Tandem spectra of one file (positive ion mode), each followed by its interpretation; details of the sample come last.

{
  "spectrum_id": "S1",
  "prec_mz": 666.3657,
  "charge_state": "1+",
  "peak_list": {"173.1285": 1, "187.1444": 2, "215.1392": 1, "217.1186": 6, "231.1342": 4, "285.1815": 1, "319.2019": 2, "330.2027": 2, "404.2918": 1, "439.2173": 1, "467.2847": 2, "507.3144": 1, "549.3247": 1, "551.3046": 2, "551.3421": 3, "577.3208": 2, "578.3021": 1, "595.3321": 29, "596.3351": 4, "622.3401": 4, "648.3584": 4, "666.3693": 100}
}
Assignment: Ion formula probably C30H53N5NaO10+. Another ion of the same compound would help confirm this. (p = 0.74). RT 319 s.
Annotated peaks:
187.1444 = C9H19N2O2+
217.1186 = C9H17N2O4+
231.1342 = C10H19N2O4+
622.3401 = C28H49N5NaO9+ (C2H4O lost)
648.3584 = C30H51N5NaO9+ (H2O lost)
666.3693 = precursor

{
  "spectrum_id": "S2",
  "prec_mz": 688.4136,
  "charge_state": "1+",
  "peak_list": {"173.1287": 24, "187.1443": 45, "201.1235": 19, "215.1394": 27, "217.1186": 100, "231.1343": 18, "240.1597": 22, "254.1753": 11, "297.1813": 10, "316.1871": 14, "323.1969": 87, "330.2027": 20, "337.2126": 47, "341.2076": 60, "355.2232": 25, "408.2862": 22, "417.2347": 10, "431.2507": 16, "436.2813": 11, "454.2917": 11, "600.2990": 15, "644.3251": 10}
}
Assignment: Ion formula probably C32H58N5O11+. Another ion of the same compound would help confirm this. (p = 0.71). RT 320 s.
Annotated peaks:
173.1287 = C8H17N2O2+
187.1443 = C9H19N2O2+
215.1394 = C10H19N2O3+
217.1186 = C9H17N2O4+
231.1343 = C10H19N2O4+
240.1597 = C13H22NO3+
254.1753 = C14H24NO3+
297.1813 = C15H25N2O4+
316.1871 = C14H26N3O5+
323.1969 = C17H27N2O4+
330.2027 = C15H28N3O5+
337.2126 = C18H29N2O4+
341.2076 = C17H29N2O5+
355.2232 = C18H31N2O5+
408.2862 = C22H38N3O4+
436.2813 = C23H38N3O5+
454.2917 = C23H40N3O6+
600.2990 = C27H44N4O11+•

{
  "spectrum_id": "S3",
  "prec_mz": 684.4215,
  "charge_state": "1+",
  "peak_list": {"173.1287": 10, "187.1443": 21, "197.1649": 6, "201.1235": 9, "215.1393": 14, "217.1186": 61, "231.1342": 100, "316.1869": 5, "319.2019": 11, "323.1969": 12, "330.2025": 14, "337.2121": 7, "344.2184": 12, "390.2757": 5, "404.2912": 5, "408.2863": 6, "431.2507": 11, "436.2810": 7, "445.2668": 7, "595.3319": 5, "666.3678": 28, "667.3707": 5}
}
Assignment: Ion formula probably C33H58N5O10+. (p = 0.66). RT 320 s.
Annotated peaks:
173.1287 = C8H17N2O2+
187.1443 = C9H19N2O2+
197.1649 = C11H21N2O+
215.1393 = C10H19N2O3+
217.1186 = C9H17N2O4+
231.1342 = C10H19N2O4+
316.1869 = C14H26N3O5+
319.2019 = C18H27N2O3+
323.1969 = C17H27N2O4+
330.2025 = C15H28N3O5+
337.2121 = C18H29N2O4+
344.2184 = C16H30N3O5+
390.2757 = C22H36N3O3+
404.2912 = C23H38N3O3+
408.2863 = C22H38N3O4+
431.2507 = C19H35N4O7+
436.2810 = C23H38N3O5+
445.2668 = C20H37N4O7+
595.3319 = C29H47N4O9+ (C4H11NO lost)

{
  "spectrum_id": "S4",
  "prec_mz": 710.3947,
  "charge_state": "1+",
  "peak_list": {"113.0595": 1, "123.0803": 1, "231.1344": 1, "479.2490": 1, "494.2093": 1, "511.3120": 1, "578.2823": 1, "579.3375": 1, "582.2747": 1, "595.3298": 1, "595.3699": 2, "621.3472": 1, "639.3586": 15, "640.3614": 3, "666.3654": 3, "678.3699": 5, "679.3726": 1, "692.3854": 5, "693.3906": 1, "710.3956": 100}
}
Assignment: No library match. No confident formula. Mass differences fit H2O to 692.3854, CH4O to 678.3699. RT 321 s.

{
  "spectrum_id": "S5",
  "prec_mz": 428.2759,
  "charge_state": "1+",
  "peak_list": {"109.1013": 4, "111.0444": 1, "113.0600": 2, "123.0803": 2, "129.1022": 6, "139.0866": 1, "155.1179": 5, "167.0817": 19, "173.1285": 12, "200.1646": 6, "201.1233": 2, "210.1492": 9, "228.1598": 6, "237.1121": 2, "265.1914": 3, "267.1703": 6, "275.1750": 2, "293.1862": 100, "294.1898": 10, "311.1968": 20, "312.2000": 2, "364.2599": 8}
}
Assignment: Likely formula C21H37N3O6 ([M+H]+, ion C21H38N3O6+). (p = 0.73). RT 321 s.
Annotated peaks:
109.1013 = C8H13+
129.1022 = C6H13N2O+
155.1179 = C8H15N2O+
167.0817 = C8H11N2O2+
173.1285 = C8H17N2O2+
200.1646 = C11H22NO2+
210.1492 = C12H20NO2+
228.1598 = C12H22NO3+
267.1703 = C14H23N2O3+ (C7H15NO3 lost)
293.1862 = C16H25N2O3+ (C5H13NO3 lost)
311.1968 = C16H27N2O4+ (C5H11NO2 lost)
364.2599 = C20H34N3O3+ (CH2O2 + H2O lost)

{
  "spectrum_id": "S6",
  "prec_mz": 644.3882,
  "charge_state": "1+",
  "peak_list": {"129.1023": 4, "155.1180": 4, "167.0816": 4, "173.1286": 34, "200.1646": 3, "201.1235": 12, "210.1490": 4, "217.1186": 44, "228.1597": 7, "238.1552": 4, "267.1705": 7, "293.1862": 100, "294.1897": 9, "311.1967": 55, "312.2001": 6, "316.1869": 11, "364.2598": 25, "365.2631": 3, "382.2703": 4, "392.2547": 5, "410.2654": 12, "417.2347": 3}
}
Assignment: Likely formula C30H53N5O10 ([M+H]+, ion C30H54N5O10+). (p = 0.75). RT 323 s.
Annotated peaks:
129.1023 = C6H13N2O+
155.1180 = C8H15N2O+
173.1286 = C8H17N2O2+
217.1186 = C9H17N2O4+
228.1597 = C12H22NO3+
267.1705 = C14H23N2O3+
293.1862 = C16H25N2O3+
311.1967 = C16H27N2O4+
316.1869 = C14H26N3O5+
364.2598 = C20H34N3O3+
382.2703 = C20H36N3O4+
392.2547 = C21H34N3O4+
410.2654 = C21H36N3O5+

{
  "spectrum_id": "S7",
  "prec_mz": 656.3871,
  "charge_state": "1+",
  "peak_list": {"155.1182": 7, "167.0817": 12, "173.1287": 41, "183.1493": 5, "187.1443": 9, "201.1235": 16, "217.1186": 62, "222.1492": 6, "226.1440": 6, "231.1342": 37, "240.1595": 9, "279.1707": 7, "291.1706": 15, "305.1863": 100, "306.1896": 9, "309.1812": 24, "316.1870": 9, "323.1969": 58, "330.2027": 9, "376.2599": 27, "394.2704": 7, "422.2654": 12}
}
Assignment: Likely formula C31H53N5O10 ([M+H]+, ion C31H54N5O10+). (p = 0.83). RT 323 s.
Annotated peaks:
155.1182 = C8H15N2O+
167.0817 = C8H11N2O2+
173.1287 = C8H17N2O2+
183.1493 = C10H19N2O+
187.1443 = C9H19N2O2+
217.1186 = C9H17N2O4+
222.1492 = C13H20NO2+
226.1440 = C12H20NO3+
231.1342 = C10H19N2O4+
240.1595 = C13H22NO3+
279.1707 = C15H23N2O3+
291.1706 = C16H23N2O3+
305.1863 = C17H25N2O3+
309.1812 = C16H25N2O4+
316.1870 = C14H26N3O5+
323.1969 = C17H27N2O4+
330.2027 = C15H28N3O5+
376.2599 = C21H34N3O3+
394.2704 = C21H36N3O4+
422.2654 = C22H36N3O5+

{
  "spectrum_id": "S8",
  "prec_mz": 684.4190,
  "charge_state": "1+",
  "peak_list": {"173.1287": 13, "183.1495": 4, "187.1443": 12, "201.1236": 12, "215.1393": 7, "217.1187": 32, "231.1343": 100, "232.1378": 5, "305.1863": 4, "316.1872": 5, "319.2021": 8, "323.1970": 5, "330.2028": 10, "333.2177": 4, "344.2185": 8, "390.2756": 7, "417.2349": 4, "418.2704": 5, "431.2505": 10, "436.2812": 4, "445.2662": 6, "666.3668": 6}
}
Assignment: Ion formula probably C33H58N5O10+. (p = 0.66). RT 323 s.
Annotated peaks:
173.1287 = C8H17N2O2+
183.1495 = C10H19N2O+
187.1443 = C9H19N2O2+
215.1393 = C10H19N2O3+
217.1187 = C9H17N2O4+
231.1343 = C10H19N2O4+
316.1872 = C14H26N3O5+
319.2021 = C18H27N2O3+
323.1970 = C17H27N2O4+
330.2028 = C15H28N3O5+
333.2177 = C19H29N2O3+
344.2185 = C16H30N3O5+
390.2756 = C22H36N3O3+
417.2349 = C18H33N4O7+
418.2704 = C23H36N3O4+
431.2505 = C19H35N4O7+
445.2662 = C20H37N4O7+

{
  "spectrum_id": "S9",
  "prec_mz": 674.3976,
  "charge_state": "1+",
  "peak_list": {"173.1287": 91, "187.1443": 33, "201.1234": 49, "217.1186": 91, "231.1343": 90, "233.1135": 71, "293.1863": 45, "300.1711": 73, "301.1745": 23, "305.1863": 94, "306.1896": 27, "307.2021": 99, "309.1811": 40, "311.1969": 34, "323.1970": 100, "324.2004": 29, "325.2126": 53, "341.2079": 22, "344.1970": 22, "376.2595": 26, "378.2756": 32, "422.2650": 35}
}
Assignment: Ion formula probably C31H56N5O11+. Another ion of the same compound would help confirm this. (p = 0.86). RT 324 s.
Annotated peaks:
173.1287 = C8H17N2O2+
187.1443 = C9H19N2O2+
217.1186 = C9H17N2O4+
231.1343 = C10H19N2O4+
233.1135 = C9H17N2O5+
293.1863 = C16H25N2O3+
300.1711 = C17H22N3O2+
305.1863 = C17H25N2O3+
307.2021 = C17H27N2O3+
309.1811 = C16H25N2O4+
311.1969 = C16H27N2O4+
323.1970 = C17H27N2O4+
325.2126 = C17H29N2O4+
341.2079 = C17H29N2O5+
344.1970 = C19H26N3O3+
376.2595 = C21H34N3O3+
378.2756 = C21H36N3O3+
422.2650 = C22H36N3O5+

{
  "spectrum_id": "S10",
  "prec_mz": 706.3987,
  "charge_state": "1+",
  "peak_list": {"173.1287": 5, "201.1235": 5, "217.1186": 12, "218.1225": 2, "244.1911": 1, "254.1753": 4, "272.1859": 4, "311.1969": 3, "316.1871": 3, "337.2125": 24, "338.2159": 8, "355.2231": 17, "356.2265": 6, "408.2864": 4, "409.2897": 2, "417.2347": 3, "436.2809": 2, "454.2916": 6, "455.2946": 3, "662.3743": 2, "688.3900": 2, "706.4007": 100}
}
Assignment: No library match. No confident formula. RT 324 s.

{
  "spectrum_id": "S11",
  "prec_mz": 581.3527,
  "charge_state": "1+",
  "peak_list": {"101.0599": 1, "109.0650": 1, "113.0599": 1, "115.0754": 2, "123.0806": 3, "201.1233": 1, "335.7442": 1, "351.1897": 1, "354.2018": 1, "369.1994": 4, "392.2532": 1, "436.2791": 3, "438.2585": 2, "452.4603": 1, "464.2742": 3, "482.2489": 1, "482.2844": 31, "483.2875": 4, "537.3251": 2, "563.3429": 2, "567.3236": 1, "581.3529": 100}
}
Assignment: Ion formula probably C27H50N4NaO8+. (p = 0.51). RT 325 s.
Annotated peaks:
115.0754 = C6H11O2+
123.0806 = C8H11O+
537.3251 = C25H46N4NaO7+ (C2H4O lost)
563.3429 = C27H48N4NaO7+ (H2O lost)
581.3529 = precursor

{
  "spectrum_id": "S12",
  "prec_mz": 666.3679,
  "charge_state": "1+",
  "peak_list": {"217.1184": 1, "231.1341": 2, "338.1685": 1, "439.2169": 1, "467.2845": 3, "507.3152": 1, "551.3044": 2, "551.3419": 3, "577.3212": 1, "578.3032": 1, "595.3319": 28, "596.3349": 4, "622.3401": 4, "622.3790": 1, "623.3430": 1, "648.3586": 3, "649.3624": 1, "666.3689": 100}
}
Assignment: Ion formula probably C30H53N5NaO10+. Another ion of the same compound would help confirm this. (p = 0.80). RT 326 s.
Annotated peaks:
231.1341 = C10H19N2O4+
551.3044 = C25H44N4NaO8+ (C5H9NO2 lost)
578.3032 = C27H45N3NaO9+ (C3H8N2O lost)
622.3401 = C28H49N5NaO9+ (C2H4O lost)
648.3586 = C30H51N5NaO9+ (H2O lost)
666.3689 = precursor

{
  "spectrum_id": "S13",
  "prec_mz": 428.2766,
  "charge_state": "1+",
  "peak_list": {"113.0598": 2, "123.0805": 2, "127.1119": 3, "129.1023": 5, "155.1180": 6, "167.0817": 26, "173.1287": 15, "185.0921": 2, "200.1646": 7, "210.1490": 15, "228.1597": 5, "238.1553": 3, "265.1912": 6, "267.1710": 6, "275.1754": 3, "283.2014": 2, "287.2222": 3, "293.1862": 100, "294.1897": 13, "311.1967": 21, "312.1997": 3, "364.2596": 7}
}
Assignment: Likely formula C21H37N3O6 ([M+H]+, ion C21H38N3O6+). (p = 0.73). RT 327 s.
Annotated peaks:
129.1023 = C6H13N2O+
155.1180 = C8H15N2O+
167.0817 = C8H11N2O2+
173.1287 = C8H17N2O2+
200.1646 = C11H22NO2+
210.1490 = C12H20NO2+
228.1597 = C12H22NO3+
265.1912 = C15H25N2O2+ (C6H13NO4 lost)
267.1710 = C14H23N2O3+ (C7H15NO3 lost)
293.1862 = C16H25N2O3+ (C5H13NO3 lost)
311.1967 = C16H27N2O4+ (C5H11NO2 lost)
364.2596 = C20H34N3O3+ (CH2O2 + H2O lost)

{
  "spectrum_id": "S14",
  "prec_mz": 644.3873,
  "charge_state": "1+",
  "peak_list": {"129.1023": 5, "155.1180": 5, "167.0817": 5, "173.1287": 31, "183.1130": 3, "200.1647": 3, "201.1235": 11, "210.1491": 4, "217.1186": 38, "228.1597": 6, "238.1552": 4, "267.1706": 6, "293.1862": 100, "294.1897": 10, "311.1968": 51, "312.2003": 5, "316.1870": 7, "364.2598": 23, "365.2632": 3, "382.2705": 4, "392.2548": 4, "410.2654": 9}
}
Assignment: Likely formula C30H53N5O10 ([M+H]+, ion C30H54N5O10+). (p = 0.75). RT 328 s.
Annotated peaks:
129.1023 = C6H13N2O+
155.1180 = C8H15N2O+
167.0817 = C8H11N2O2+
173.1287 = C8H17N2O2+
210.1491 = C12H20NO2+
217.1186 = C9H17N2O4+
228.1597 = C12H22NO3+
267.1706 = C14H23N2O3+
293.1862 = C16H25N2O3+
311.1968 = C16H27N2O4+
316.1870 = C14H26N3O5+
364.2598 = C20H34N3O3+
382.2705 = C20H36N3O4+
392.2548 = C21H34N3O4+
410.2654 = C21H36N3O5+

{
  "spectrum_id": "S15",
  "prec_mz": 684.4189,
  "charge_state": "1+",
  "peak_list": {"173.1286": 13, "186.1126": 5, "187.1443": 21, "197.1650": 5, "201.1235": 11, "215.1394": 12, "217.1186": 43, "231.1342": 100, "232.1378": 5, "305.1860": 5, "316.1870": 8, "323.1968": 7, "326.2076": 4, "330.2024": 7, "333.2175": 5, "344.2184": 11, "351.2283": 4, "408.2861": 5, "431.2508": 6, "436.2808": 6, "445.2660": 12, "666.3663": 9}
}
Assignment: Ion formula probably C33H58N5O10+. (p = 0.66). RT 329 s.
Annotated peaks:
173.1286 = C8H17N2O2+
186.1126 = C9H16NO3+
187.1443 = C9H19N2O2+
197.1650 = C11H21N2O+
215.1394 = C10H19N2O3+
217.1186 = C9H17N2O4+
231.1342 = C10H19N2O4+
305.1860 = C17H25N2O3+
316.1870 = C14H26N3O5+
323.1968 = C17H27N2O4+
326.2076 = C16H28N3O4+
330.2024 = C15H28N3O5+
333.2175 = C19H29N2O3+
344.2184 = C16H30N3O5+
351.2283 = C19H31N2O4+
408.2861 = C22H38N3O4+
431.2508 = C19H35N4O7+
436.2808 = C23H38N3O5+
445.2660 = C20H37N4O7+

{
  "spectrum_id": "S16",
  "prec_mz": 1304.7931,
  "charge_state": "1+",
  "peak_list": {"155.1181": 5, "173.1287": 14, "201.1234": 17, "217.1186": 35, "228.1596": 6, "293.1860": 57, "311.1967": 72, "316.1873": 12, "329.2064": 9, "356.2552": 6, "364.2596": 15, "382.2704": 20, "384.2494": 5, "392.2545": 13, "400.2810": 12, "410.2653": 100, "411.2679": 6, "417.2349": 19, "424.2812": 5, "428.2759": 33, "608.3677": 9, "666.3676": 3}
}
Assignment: Likely formula C30H53N5O10 ([2M+NH4]+, ion C60H110N11O20+). Another ion of the same compound would help confirm this. (p = 0.70). RT 329 s.
Annotated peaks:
155.1181 = C8H15N2O+
173.1287 = C8H17N2O2+
228.1596 = C12H22NO3+
293.1860 = C16H25N2O3+
329.2064 = C16H29N2O5+
364.2596 = C20H34N3O3+

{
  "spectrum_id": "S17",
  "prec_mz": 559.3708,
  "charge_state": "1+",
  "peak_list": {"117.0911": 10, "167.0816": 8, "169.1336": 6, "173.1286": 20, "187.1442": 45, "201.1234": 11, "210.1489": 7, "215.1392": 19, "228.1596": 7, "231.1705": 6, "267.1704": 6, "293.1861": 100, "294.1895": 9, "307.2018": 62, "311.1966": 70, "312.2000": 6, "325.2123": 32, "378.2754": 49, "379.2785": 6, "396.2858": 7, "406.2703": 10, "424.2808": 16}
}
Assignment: Ion formula probably C27H51N4O8+. This scan alone may not settle the call. (p = 0.89). RT 329 s.
Annotated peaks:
117.0911 = C6H13O2+
167.0816 = C8H11N2O2+
169.1336 = C9H17N2O+
173.1286 = C8H17N2O2+
187.1442 = C9H19N2O2+
210.1489 = C12H20NO2+
215.1392 = C10H19N2O3+
228.1596 = C12H22NO3+
231.1705 = C11H23N2O3+
267.1704 = C14H23N2O3+
293.1861 = C16H25N2O3+
307.2018 = C17H27N2O3+
311.1966 = C16H27N2O4+
325.2123 = C17H29N2O4+
378.2754 = C21H36N3O3+ (C6H15NO5 lost)
396.2858 = C21H38N3O4+ (C6H13NO4 lost)
424.2808 = C22H38N3O5+ (C5H13NO3 lost)

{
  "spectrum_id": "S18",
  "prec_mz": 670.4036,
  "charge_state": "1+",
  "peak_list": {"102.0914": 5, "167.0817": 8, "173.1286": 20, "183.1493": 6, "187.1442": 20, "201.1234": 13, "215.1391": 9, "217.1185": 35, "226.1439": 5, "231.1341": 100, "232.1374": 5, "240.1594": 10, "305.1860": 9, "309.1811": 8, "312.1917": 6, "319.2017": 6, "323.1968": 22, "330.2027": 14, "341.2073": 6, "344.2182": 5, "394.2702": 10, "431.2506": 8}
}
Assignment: Ion formula probably C32H56N5O10+. (p = 0.75). RT 330 s.
Annotated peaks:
102.0914 = C5H12NO+
167.0817 = C8H11N2O2+
173.1286 = C8H17N2O2+
183.1493 = C10H19N2O+
187.1442 = C9H19N2O2+
215.1391 = C10H19N2O3+
217.1185 = C9H17N2O4+
226.1439 = C12H20NO3+
231.1341 = C10H19N2O4+
240.1594 = C13H22NO3+
305.1860 = C17H25N2O3+
309.1811 = C16H25N2O4+
312.1917 = C15H26N3O4+
319.2017 = C18H27N2O3+
323.1968 = C17H27N2O4+
330.2027 = C15H28N3O5+
341.2073 = C17H29N2O5+
344.2182 = C16H30N3O5+
394.2702 = C21H36N3O4+
431.2506 = C19H35N4O7+

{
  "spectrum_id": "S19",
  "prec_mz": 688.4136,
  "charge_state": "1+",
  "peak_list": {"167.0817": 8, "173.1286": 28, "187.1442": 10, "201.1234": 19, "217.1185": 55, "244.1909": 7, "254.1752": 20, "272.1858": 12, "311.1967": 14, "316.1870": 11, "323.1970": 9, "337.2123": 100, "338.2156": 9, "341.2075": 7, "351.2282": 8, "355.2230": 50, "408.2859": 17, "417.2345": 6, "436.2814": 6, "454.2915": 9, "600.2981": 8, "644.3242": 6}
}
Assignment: Ion formula probably C32H58N5O11+. Another ion of the same compound would help confirm this. (p = 0.71). RT 330 s.
Annotated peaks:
167.0817 = C8H11N2O2+
173.1286 = C8H17N2O2+
187.1442 = C9H19N2O2+
217.1185 = C9H17N2O4+
244.1909 = C13H26NO3+
254.1752 = C14H24NO3+
311.1967 = C16H27N2O4+
316.1870 = C14H26N3O5+
323.1970 = C17H27N2O4+
337.2123 = C18H29N2O4+
341.2075 = C17H29N2O5+
351.2282 = C19H31N2O4+
355.2230 = C18H31N2O5+
408.2859 = C22H38N3O4+
436.2814 = C23H38N3O5+
454.2915 = C23H40N3O6+

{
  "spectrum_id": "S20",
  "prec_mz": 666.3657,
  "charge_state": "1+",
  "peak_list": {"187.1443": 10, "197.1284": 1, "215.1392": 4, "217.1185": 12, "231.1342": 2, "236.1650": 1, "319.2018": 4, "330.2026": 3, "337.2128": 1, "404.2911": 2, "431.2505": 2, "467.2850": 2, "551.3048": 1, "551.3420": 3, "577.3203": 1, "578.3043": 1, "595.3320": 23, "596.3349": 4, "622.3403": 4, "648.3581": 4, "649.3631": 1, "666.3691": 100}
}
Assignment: Ion formula probably C30H53N5NaO10+. Another ion of the same compound would help confirm this. (p = 0.72). RT 330 s.
Annotated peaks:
187.1443 = C9H19N2O2+
215.1392 = C10H19N2O3+
217.1185 = C9H17N2O4+
231.1342 = C10H19N2O4+
236.1650 = C14H22NO2+
622.3403 = C28H49N5NaO9+ (C2H4O lost)
648.3581 = C30H51N5NaO9+ (H2O lost)
666.3691 = precursor

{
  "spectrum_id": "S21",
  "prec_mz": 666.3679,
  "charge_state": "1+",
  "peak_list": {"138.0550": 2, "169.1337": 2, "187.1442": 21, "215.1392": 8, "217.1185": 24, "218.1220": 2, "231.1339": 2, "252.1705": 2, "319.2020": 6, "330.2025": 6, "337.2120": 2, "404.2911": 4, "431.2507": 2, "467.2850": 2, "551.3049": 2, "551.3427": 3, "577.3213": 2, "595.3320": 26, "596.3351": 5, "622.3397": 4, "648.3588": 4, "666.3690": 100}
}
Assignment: Ion formula probably C30H53N5NaO10+. Another ion of the same compound would help confirm this. (p = 0.74). RT 331 s.
Annotated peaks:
138.0550 = C7H8NO2+
169.1337 = C9H17N2O+
187.1442 = C9H19N2O2+
215.1392 = C10H19N2O3+
217.1185 = C9H17N2O4+
231.1339 = C10H19N2O4+
252.1705 = C13H22N3O2+
622.3397 = C28H49N5NaO9+ (C2H4O lost)
648.3588 = C30H51N5NaO9+ (H2O lost)
666.3690 = precursor

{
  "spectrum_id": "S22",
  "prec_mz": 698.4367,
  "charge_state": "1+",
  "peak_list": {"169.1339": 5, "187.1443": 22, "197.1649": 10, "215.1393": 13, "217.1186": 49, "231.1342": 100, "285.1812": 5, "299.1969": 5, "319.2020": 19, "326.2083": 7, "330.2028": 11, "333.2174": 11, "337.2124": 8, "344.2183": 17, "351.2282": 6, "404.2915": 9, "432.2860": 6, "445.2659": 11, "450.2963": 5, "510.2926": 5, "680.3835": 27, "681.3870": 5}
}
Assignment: Ion formula probably C34H60N5O10+. Another ion of the same compound would help confirm this. (p = 0.61). RT 332 s.
Annotated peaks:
169.1339 = C9H17N2O+
187.1443 = C9H19N2O2+
197.1649 = C11H21N2O+
215.1393 = C10H19N2O3+
217.1186 = C9H17N2O4+
231.1342 = C10H19N2O4+
285.1812 = C14H25N2O4+
299.1969 = C15H27N2O4+
319.2020 = C18H27N2O3+
326.2083 = C16H28N3O4+
330.2028 = C15H28N3O5+
333.2174 = C19H29N2O3+
337.2124 = C18H29N2O4+
344.2183 = C16H30N3O5+
351.2282 = C19H31N2O4+
404.2915 = C23H38N3O3+
432.2860 = C24H38N3O4+
445.2659 = C20H37N4O7+
450.2963 = C24H40N3O5+
510.2926 = C24H40N5O7+ (C10H20O3 lost)

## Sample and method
Organism: Streptomyces sp.
Mass spectrometer: Q Exactive
Method: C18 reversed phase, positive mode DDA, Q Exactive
Time: 14 days
Medium: ISP-2 agar
Extract: methanol
Material: culture extract
Project: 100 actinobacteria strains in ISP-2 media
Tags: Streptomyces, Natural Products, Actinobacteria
